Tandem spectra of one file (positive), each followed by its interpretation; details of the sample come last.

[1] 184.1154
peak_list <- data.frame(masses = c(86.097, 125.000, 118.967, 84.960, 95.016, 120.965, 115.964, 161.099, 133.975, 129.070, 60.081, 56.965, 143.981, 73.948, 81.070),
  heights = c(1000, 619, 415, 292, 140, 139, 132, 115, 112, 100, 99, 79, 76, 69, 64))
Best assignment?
Best ion formula, uncertain: C10H18NS+. Retention time: 3.5 min.

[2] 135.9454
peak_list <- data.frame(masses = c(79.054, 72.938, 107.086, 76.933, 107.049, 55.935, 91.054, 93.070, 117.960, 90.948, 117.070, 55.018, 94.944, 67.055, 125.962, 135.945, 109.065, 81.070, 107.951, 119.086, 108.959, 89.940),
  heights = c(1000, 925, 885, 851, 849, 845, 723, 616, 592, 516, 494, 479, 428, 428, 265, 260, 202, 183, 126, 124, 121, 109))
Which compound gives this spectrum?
Reads as iron adduct ion (FeCH4O4+). Retention time: 3.6 min.

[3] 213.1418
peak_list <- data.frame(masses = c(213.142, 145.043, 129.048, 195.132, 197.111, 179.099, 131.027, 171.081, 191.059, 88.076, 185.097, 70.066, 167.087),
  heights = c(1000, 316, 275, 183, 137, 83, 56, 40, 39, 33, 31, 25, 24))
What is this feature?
Precursor loses H2O to 195.132. By mass alone: 70.066 C4H8N+. Retention time: 3.6 min.

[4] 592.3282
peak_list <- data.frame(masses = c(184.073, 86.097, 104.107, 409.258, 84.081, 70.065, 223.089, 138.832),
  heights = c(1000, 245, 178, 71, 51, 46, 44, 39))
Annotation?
Ranked ion formulas (unconfirmed): C35H46NO7+ (87% of fragment height). If C35H46NO7+: main product ions: 409.258 C23H37O6+, 104.107 C5H14NO+, 86.097 C5H12N+, 84.081 C5H10N+, 70.065 C4H8N+. Retention time: 3.6 min.

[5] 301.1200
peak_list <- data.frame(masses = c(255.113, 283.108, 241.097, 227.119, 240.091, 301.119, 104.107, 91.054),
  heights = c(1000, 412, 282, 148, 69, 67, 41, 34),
  assignment = c("C15H15N2O2+", "C16H15N2O3+", "C14H13N2O2+", "C14H15N2O+", NA, "precursor", NA, NA))
What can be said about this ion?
C16H17N2O4+; most likely C16H16N2O4 as [M+H]+. No structure assigned. Retention time: 3.6 min.
Possible structures for C16H16N2O4 [M+H]+ (probability): 5% C=CC1=C(C)C(=CC2=C(C)C(=CCC(=O)O)C(=O)N2)NC1=O (in silico); 5% C=CC1=C(C)C(=O)NC1=CC1=C(C)C(=CCC(=O)O)C(=O)N1 (in silico); 90% not listed

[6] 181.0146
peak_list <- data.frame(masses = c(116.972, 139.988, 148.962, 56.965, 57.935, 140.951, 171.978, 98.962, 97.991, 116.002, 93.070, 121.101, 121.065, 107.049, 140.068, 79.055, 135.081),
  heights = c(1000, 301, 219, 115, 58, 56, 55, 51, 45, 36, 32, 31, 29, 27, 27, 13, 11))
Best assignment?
Reads as inorganic or metal-containing ion. Retention time: 3.6 min.

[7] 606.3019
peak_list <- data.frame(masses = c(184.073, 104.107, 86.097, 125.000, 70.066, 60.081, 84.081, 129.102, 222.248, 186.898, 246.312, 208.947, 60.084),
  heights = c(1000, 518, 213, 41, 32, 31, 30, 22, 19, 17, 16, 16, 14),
  assignment = c("C5H15NO4P+", "C5H14NO+", "C5H12N+", "C2H6O4P+", NA, NA, NA, NA, NA, NA, NA, NA, NA))
Identity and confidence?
Best ion formula, uncertain: C28H49NO11P+. Retention time: 3.7 min.

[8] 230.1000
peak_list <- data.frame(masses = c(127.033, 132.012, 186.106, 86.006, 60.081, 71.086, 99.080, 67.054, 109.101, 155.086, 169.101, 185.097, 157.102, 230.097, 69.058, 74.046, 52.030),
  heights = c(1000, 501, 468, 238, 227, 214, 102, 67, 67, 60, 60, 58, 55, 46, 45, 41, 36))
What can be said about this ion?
By mass alone: 169.101 C13H13+, 157.102 C12H13+, 155.086 C12H11+, 99.080 C6H11O+, 71.086 C5H11+, 67.054 C5H7+, 60.081 C3H10N+. Retention time: 3.7 min.

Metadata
Organism or sample type: Mus musculus
Acquired on: Q Exactive
Material: kidney
Sex: female
Extract: methanol-water (1:1)
Method: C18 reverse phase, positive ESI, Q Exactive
Dataset: ABX 3D Mouse Plates 17-21
